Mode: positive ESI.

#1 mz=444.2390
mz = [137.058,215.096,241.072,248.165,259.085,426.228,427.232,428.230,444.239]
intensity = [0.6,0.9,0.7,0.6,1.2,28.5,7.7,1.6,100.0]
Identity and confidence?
Mass differences fit H2O to 426.228. No formula scored well. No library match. It comes off at 3.5 min.

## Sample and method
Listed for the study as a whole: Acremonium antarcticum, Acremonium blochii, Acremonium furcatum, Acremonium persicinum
MS platform: impact HD
Preparation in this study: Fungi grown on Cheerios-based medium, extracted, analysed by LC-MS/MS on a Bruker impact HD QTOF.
Method: LC-MS/MS, Bruker impact HD
Medium: Cheerios-based medium
Dataset: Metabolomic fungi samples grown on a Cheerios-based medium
